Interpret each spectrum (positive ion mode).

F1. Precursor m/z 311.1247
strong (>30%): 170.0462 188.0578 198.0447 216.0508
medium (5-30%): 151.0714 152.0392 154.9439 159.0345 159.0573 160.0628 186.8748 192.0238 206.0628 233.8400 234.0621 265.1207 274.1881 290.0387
Formula: undetermined. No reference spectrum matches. Retention 0.9 min.

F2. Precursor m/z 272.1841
strong (>30%): 128.1057 [C7H14NO+]
medium (5-30%): 129.1099 142.0474 169.0845 [C9H13O3+] 226.1788 [C13H24NO2+ (loss of CH2O2)] 244.1901 [C13H26NO3+ (loss of CO)]
weak (<5%): 125.0949 [C8H13O+] 216.1223 [C10H18NO4+ (loss of C4H8)]
Best ion formula, uncertain: C14H26NO4+. Retention 3.6 min.

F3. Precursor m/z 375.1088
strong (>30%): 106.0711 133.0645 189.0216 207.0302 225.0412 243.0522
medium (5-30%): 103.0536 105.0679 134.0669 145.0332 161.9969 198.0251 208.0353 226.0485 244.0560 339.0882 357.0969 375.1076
Precursor loses H2O to 357.0969, 2 H2O to 339.0882. By mass alone: 103.0536 C8H7+. Formula: undetermined. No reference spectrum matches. Retention 3.4 min.

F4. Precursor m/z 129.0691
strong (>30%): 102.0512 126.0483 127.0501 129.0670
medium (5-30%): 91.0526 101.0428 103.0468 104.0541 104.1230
Best ion formula, uncertain: C10H9+. Retention 3.6 min.

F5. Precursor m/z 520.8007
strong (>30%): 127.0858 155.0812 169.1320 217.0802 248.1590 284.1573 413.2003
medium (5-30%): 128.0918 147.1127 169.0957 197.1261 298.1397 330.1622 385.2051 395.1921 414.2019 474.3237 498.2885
Formula: undetermined. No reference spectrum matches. Retention 2.6 min.

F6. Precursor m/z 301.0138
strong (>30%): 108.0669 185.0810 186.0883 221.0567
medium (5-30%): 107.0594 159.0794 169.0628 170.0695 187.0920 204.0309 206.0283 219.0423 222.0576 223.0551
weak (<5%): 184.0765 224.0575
Precursor loses SO3 to 221.0567. Formula: undetermined. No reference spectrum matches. Retention 0.6 min.

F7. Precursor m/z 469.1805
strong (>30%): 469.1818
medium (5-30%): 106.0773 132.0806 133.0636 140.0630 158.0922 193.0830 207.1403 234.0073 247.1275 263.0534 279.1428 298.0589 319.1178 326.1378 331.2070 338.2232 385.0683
Best ion formula, uncertain: C24H30NaO8+. This scan alone may not settle the call. Retention 3.8 min.

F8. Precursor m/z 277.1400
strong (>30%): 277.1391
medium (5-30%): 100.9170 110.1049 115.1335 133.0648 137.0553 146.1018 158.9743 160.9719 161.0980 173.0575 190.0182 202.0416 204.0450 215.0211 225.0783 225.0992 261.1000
Composition C14H22NaO4+; not identified further. Another ion of the same compound would help confirm this. Retention 4.0 min.

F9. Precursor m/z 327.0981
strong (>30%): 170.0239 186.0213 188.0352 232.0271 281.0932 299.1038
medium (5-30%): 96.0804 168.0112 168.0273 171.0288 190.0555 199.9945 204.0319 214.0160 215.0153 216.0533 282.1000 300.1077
Precursor loses CO to 299.1038, CH2O2 to 281.0932. By mass alone: 96.0804 C6H10N+. Candidate ion formulas, none certain: C14H19N2O5S+ 0.13. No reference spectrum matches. Retention 0.9 min.

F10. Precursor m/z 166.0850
strong (>30%): 103.0538 [C8H7+ (loss of CH5NO2)] 120.0795 [C8H10N+ (loss of CH2O2)]
medium (5-30%): 91.0585 93.0686 [C7H9+ (loss of C2H3NO2)] 102.0461 104.0573 118.0649 [C8H8N+ (loss of CH4O2)] 119.0714 121.0827 131.0546
weak (<5%): 72.8846 108.0848 150.0763 164.1322
[M+H]+ of C9H11NO2; best candidate, uncertain: Phenylalanine, NC(Cc1ccccc1)C(=O)O. This scan alone may not settle the call. Retention 0.6 min.
Ranked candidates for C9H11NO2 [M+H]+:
- Phenylalanine, NC(Cc1ccccc1)C(=O)O, p=0.62
- not listed, p=0.38

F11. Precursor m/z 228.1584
strong (>30%): 126.0913 [C7H12NO+] 141.0889 154.0854 [C8H12NO2+ (loss of C4H10O)] 172.0962 [C8H14NO3+ (loss of C4H8)] 182.1515 228.1570 [C12H22NO3+ precursor]
medium (5-30%): 96.0789 99.0796 [C6H11O+] 109.0644 [C7H9O+] 114.0905 [C6H12NO+] 116.0331 [C4H6NO3+] 137.0584 142.0914 144.1012 [C7H14NO2+ (loss of C5H8O)] 145.1023 183.1372 [C11H19O2+ (loss of CH3NO)] 183.1562 200.1622 [C11H22NO2+ (loss of CO)]
C12H22NO3+; most likely C12H21NO3 as [M+H]+. No structure assigned. Retention 3.5 min.

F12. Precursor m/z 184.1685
strong (>30%): 114.0914 [C6H12NO+ (loss of C5H10)] 184.1677 [C11H22NO+ precursor]
medium (5-30%): 71.0030 94.9941 108.0911 115.1043 118.9202 154.0742 166.1564 167.1586 175.0731
weak (<5%): 101.9480 108.9942 128.1018 141.9537 154.1151 156.1732 [C10H22N+ (loss of CO)] 157.0194
Best ion formula, uncertain: C11H22NO+. Retention 3.8 min.

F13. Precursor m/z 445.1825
strong (>30%): 119.0846 [C9H11+] 135.0803 [C9H11O+] 147.0634 [C6H11O4+] 165.0522
medium (5-30%): 107.0850 [C8H11+] 108.0848 111.0419 119.0459 121.0622 129.0532 [C6H9O3+] 133.0628 146.9755 147.0414 149.0587 [C9H9O2+] 163.1075 277.1452 404.1786 [C22H28O7+•] 415.2146
Best ion formula, uncertain: C24H29O8+. Retention 3.7 min.

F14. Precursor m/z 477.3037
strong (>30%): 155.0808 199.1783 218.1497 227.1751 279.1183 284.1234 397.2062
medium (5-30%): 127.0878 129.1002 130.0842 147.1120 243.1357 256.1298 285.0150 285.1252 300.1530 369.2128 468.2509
By mass alone: 147.1120 C6H15N2O2+. Formula: undetermined. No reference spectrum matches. Retention 2.8 min.

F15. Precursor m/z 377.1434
strong (>30%): 172.0858 [C10H10N3+] 243.0869 [C12H11N4O2+]
medium (5-30%): 115.9577 133.9674 136.0751 [C8H10NO+] 159.0911 [C10H11N2+] 197.1044 198.0672 [C13H10O2+•] 199.0681 200.0818 205.0202 [C4H5N4O6+] 216.0717 [C8H12N2O5+•] 244.0889 262.9020 277.7877 335.1613 359.1324 [C17H19N4O5+ (loss of H2O)] 377.1443 [C17H21N4O6+ precursor]
[M+H]+ of C17H20N4O6; best candidate, uncertain: Riboflavin, Cc1cc2nc3c(=O)[nH]c(=O)nc-3n(CC(O)C(O)C(O)CO)c2cc1C. Likely class: Pteridines and derivatives. Retention 2.4 min.
Ranked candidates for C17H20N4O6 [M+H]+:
- Riboflavin, Cc1cc2nc3c(=O)[nH]c(=O)nc-3n(CC(O)C(O)C(O)CO)c2cc1C, p=0.58
- Cc1ccc2c(nc3c(=O)[nH]c(=O)nc-3n2CC(O)C(O)C(O)CO)c1C, p=0.07
- not listed, p=0.35

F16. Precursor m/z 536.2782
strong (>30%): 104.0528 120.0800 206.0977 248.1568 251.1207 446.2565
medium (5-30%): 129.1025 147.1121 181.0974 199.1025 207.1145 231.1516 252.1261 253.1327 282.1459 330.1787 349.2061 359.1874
By mass alone: 147.1121 C6H15N2O2+, 129.1025 C6H13N2O+, 120.0800 C8H10N+. Possible markers: 120.0800 (phenylalanine immonium). Formula: undetermined. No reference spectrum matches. Retention 2.8 min.

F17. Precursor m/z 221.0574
strong (>30%): 107.0588 [C6H7N2+] 108.0674 [C6H8N2+•] 185.0798 186.0894 [C10H10N4+•]
medium (5-30%): 85.9962 108.0933 110.0676 113.9636 125.1072 131.0934 136.0810 141.9884 159.0777 [C9H9N3+•] 185.9707 187.0916 189.0015 203.9866 221.0598 [C10H10ClN4+ precursor]
C10H10ClN4+; most likely C10H9ClN4 as [M+H]+. No structure assigned. This scan alone may not settle the call. Retention 2.8 min.
Ranked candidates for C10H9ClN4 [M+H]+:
- 4-N-(6-chloropyridazin-3-yl)benzene-1,4-diamine, Nc1ccc(Nc2ccc(Cl)nn2)cc1, p=0.26
- 4-N-(5-chloropyrimidin-2-yl)benzene-1,4-diamine, Nc1ccc(Nc2ncc(Cl)cn2)cc1, p=0.04
- Nc1ccc(Nc2nccc(Cl)n2)cc1 (in silico), p=0.03
- not listed, p=0.67

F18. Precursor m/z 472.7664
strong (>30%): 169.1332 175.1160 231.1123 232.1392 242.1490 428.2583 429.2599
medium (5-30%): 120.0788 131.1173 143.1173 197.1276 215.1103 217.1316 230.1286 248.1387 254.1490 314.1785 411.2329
By mass alone: 169.1332 C9H17N2O+, 143.1173 C7H15N2O+, 131.1173 C6H15N2O+. Formula: undetermined. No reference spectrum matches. Retention 2.7 min.

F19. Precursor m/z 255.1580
strong (>30%): 109.1005 [C8H13+] 111.0791 [C7H11O+] 125.0953 [C8H13O+] 135.0795 [C9H11O+] 137.0946 [C9H13O+] 139.0741 [C8H11O2+] 149.1313 [C11H17+] 151.1470 [C11H19+] 167.1416 [C11H19O+ (loss of C3H4O3)] 195.1365 [C12H19O2+ (loss of C2H4O2)]
medium (5-30%): 107.0849 [C8H11+] 119.0838 123.1155 [C9H15+] 133.1015 135.1160 [C10H15+] 153.0892 [C9H13O2+] 191.1403 196.1395
C14H23O4+; most likely C14H22O4 as [M+H]+. No structure assigned. Retention 4.0 min.

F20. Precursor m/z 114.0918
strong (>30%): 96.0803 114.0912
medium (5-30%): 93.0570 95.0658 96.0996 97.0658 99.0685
C6H12NO+; most likely C6H11NO as [M+H]+. No structure assigned. Retention 0.9 min.

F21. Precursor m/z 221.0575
strong (>30%): 107.0592 [C6H7N2+] 108.0672 [C6H8N2+•] 185.0806 [C10H9N4+ (loss of HCl)] 186.0885 [C10H10N4+•] 221.0574 [C10H10ClN4+ precursor]
medium (5-30%): 98.9577 109.0698 117.0353 118.0762 136.9284 143.9381 144.0741 159.0736 163.0465 169.0613 170.0691 187.0907 214.9599
C10H10ClN4+; most likely C10H9ClN4 as [M+H]+. No structure assigned. This scan alone may not settle the call. Retention 0.6 min.

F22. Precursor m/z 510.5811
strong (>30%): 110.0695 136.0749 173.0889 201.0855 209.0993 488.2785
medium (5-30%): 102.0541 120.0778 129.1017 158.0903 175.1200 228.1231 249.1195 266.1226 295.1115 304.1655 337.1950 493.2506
By mass alone: 102.0541 C4H8NO2+. Formula: undetermined. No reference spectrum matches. Retention 2.5 min.

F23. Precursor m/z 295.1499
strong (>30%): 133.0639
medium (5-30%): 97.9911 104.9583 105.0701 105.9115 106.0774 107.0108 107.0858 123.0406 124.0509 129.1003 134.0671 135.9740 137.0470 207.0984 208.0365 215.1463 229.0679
By mass alone: 107.0858 C8H11+, 105.0701 C8H9+. Formula: undetermined. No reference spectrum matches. Retention 3.0 min.

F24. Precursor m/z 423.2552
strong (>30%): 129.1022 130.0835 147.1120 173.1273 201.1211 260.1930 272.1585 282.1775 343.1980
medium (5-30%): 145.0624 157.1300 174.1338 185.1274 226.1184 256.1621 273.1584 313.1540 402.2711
By mass alone: 147.1120 C6H15N2O2+, 129.1022 C6H13N2O+. Formula: undetermined. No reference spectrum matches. Retention 2.6 min.

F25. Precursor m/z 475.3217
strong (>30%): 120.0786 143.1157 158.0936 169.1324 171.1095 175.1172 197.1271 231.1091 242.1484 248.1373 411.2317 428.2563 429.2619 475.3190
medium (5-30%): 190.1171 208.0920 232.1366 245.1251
Formula: undetermined. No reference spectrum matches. Retention 2.7 min.

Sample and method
Source: Homo sapiens
MS platform: maXis
This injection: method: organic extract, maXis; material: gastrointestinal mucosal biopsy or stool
Study: Human dataset
Accession: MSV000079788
